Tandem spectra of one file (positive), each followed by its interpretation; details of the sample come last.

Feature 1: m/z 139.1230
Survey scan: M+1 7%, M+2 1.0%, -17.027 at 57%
peakList = [(70.064, 242), (83.060, 119, "C4H7N2+ (loss of C4H8)"), (99.092, 117, "C5H11N2+ (loss of C3H4)"), (124.100, 150), (127.047, 128), (139.124, 999, "C8H15N2+ (precursor)")]
ID: The ion is C8H15N2+. Eluted at 717 s. Energy setting: 15.

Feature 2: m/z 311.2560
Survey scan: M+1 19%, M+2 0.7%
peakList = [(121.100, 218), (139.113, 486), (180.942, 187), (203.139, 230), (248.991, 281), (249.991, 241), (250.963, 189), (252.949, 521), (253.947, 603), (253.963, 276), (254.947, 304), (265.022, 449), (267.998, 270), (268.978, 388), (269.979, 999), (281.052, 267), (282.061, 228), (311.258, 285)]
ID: No confident match or formula. Eluted at 591 s. Energy setting: 15.

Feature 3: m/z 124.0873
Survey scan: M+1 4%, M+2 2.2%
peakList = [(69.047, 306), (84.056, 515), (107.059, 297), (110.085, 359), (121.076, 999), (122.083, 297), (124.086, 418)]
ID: Tentative composition C6H10N3+. A better scan would help confirm this. Eluted at 714 s. Energy setting: 15.

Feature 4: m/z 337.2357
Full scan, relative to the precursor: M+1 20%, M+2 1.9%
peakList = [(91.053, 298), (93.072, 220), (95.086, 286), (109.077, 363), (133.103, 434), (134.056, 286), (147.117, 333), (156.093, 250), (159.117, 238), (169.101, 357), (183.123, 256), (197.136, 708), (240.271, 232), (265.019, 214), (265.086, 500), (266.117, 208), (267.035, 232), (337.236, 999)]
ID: Tentative composition C20H33O4+. Much of the strong signal is not assigned to this ion. Eluted at 594 s. Energy setting: 15.

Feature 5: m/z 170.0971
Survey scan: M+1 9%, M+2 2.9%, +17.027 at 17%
peakList = [(66.046, 404), (79.052, 192), (83.086, 222), (89.083, 272), (93.057, 848, "C6H7N+•"), (98.100, 262), (104.035, 293), (128.064, 192), (141.071, 383, "C11H9+ (loss of CH3N)"), (144.080, 372, "C10H10N+ (loss of C2H2)"), (144.085, 264), (147.091, 192), (152.063, 313, "C12H8+•"), (153.071, 343), (157.089, 656, "C11H11N+•"), (158.097, 222), (167.847, 212), (170.098, 999, "C12H12N+ (precursor)")]
ID: The ion is C12H12N+. A better scan would help confirm this. Eluted at 735 s. Energy setting: 15.

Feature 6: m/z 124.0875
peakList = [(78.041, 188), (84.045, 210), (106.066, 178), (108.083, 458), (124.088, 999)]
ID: Tentative composition C6H10N3+. A better scan would help confirm this. Eluted at 685 s. Energy setting: 15.

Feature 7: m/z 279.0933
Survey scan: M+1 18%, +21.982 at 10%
peakList = [(77.041, 64), (130.059, 63), (134.098, 89), (135.100, 68), (147.028, 66), (147.038, 56), (152.062, 60), (153.065, 64), (171.037, 171), (173.053, 85), (183.036, 137), (195.066, 76), (201.046, 999, "C12H10OP+ (loss of C6H6)"), (202.048, 80), (202.053, 216, "C12H11OP+•"), (206.073, 79), (242.141, 71), (279.094, 930, "C18H16OP+ (precursor)")]
ID: Tentatively Triphenylphosphine oxide, O=P(c1ccccc1)(c1ccccc1)c1ccccc1 (C18H15OP, [M+H]+). Eluted at 710 s. Energy setting: 15.
Possible structures for C18H15OP [M+H]+ (probability): 61% Triphenylphosphine oxide, O=P(c1ccccc1)(c1ccccc1)c1ccccc1; 39% none of these

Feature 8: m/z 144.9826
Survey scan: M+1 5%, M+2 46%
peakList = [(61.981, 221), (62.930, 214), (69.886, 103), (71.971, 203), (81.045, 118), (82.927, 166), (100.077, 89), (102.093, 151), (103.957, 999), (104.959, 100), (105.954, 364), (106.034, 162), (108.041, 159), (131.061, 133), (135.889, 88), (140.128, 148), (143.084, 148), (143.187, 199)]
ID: Unassigned. Eluted at 708 s. Energy setting: 15.

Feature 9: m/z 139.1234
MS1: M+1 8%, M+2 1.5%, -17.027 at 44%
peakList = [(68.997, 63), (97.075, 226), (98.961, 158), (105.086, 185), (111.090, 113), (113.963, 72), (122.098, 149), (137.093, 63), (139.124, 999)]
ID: Tentative composition C8H15N2+. A better scan would help confirm this. Eluted at 700 s. Energy setting: 15.

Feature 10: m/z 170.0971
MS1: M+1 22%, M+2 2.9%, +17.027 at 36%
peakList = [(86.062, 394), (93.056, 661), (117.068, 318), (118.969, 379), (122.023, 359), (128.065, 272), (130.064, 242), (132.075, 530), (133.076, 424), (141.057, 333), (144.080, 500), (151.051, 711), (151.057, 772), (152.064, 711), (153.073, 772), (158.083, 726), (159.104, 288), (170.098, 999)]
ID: The ion is C12H12N+. A better scan would help confirm this. Much of the strong signal is not assigned to this ion. Eluted at 744 s. Energy setting: 15.

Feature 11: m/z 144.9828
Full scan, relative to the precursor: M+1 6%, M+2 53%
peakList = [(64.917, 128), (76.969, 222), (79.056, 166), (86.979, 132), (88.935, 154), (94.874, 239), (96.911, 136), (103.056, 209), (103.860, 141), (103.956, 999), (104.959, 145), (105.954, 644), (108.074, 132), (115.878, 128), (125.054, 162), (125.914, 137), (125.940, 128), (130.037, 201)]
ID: Tentative composition C5H2N2NaS+. Much of the strong signal is not assigned to this ion. Eluted at 741 s. Energy setting: 15.

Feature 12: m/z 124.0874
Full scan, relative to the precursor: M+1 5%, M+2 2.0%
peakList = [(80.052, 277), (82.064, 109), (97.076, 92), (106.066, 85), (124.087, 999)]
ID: Tentative composition C6H10N3+. Eluted at 730 s. Energy setting: 15.

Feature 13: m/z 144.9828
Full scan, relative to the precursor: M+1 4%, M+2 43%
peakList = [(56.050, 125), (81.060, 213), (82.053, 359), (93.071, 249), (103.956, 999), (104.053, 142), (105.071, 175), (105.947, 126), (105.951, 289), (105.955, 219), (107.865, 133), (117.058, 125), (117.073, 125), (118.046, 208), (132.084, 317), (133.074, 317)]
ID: Unknown. Eluted at 614 s. Energy setting: 15.

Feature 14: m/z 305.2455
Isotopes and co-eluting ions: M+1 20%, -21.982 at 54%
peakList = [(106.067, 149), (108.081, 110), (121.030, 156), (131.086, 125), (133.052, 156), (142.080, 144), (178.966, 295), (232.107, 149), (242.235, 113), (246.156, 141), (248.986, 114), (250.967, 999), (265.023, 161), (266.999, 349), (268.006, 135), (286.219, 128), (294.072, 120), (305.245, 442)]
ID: Unassigned. Eluted at 576 s. Energy setting: 15.

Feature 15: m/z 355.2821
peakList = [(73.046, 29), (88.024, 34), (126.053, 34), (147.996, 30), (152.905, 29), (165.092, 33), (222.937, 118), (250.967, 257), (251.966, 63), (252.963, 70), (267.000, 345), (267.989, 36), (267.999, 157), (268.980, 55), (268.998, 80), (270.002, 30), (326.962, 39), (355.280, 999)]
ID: No confident match or formula. The spectrum may be mixed. Eluted at 586 s. Energy setting: 15.

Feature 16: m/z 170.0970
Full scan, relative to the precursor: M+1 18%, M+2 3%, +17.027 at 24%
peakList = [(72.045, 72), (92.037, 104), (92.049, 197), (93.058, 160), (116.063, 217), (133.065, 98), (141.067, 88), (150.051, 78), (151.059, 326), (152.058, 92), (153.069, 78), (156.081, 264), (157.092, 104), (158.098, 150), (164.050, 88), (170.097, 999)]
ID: Tentative composition C12H12N+. A better scan would help confirm this. Eluted at 710 s. Energy setting: 15.

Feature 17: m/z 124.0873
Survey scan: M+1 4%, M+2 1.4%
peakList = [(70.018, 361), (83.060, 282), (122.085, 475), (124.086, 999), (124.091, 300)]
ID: Tentative composition C6H10N3+. A better scan would help confirm this. Eluted at 721 s. Energy setting: 15.

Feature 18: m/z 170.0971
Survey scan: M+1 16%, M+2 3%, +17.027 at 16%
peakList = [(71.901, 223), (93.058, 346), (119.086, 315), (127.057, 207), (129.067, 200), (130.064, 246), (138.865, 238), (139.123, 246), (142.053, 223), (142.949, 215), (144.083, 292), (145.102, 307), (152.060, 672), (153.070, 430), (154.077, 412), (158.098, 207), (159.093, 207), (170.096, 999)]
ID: The ion is C12H12N+. A better scan would help confirm this. Much of the strong signal is not assigned to this ion. Eluted at 701 s. Energy setting: 15.

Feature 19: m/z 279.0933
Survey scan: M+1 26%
peakList = [(135.100, 63), (141.069, 42), (153.067, 42), (155.083, 66), (160.040, 45), (173.052, 189), (177.007, 45), (183.036, 117), (190.096, 56), (201.047, 999, "C12H10OP+ (loss of C6H6)"), (202.050, 90), (208.112, 58), (220.114, 71), (238.970, 52), (265.019, 56), (279.092, 312, "C18H16OP+ (precursor)")]
ID: Tentatively Triphenylphosphine oxide, O=P(c1ccccc1)(c1ccccc1)c1ccccc1 (C18H15OP, [M+H]+). Likely class: Benzene and substituted derivatives. Eluted at 736 s. Energy setting: 15.
Possible structures for C18H15OP [M+H]+ (probability): 61% Triphenylphosphine oxide, O=P(c1ccccc1)(c1ccccc1)c1ccccc1; 39% none of these

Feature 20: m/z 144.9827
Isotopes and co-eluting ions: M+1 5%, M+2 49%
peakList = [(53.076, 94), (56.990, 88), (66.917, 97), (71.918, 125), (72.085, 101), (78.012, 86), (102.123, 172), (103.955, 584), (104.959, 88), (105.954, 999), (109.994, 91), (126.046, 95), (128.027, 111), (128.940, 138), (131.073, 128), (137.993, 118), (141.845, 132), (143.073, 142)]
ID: Unassigned. Eluted at 700 s. Energy setting: 15.

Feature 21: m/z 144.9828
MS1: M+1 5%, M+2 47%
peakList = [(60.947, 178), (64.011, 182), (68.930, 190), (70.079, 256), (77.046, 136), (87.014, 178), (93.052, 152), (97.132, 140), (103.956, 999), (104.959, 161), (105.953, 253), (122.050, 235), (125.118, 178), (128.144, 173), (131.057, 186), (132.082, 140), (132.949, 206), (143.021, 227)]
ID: Unassigned. Eluted at 733 s. Energy setting: 15.

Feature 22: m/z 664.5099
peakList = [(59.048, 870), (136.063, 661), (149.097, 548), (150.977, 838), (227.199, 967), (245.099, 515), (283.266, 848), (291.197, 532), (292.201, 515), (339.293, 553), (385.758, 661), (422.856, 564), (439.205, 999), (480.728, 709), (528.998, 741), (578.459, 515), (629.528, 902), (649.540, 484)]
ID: Likely multiply charged ion. This ion alone may not settle the call. The spectrum may be mixed. Eluted at 718 s. Energy setting: 15.

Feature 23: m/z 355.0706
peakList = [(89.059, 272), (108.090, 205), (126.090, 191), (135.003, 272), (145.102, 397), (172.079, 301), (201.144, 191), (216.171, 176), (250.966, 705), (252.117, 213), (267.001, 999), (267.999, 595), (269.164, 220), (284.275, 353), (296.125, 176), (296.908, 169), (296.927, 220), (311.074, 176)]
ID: No annotation. The spectrum may be mixed. Eluted at 724 s. Energy setting: 15.

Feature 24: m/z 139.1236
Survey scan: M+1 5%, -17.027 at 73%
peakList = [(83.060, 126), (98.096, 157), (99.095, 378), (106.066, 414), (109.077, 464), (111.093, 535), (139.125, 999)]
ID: Precursor loses C2H4 to 111.093. Eluted at 742 s. Energy setting: 15.

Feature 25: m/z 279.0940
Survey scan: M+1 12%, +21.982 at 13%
peakList = [(95.006, 59), (122.998, 95), (128.062, 69), (134.100, 48), (171.037, 85), (173.055, 115), (197.998, 73), (201.047, 999, "C12H10OP+ (loss of C6H6)"), (202.048, 81), (225.168, 46), (259.095, 44), (279.096, 190, "C18H16OP+ (precursor)")]
ID: Tentatively Triphenylphosphine oxide, O=P(c1ccccc1)(c1ccccc1)c1ccccc1 (C18H15OP, [M+H]+). Eluted at 743 s. Energy setting: 15.
Possible structures for C18H15OP [M+H]+ (probability): 61% Triphenylphosphine oxide, O=P(c1ccccc1)(c1ccccc1)c1ccccc1; 39% none of these

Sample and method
Instrument: Waters SYNAPT G2-S
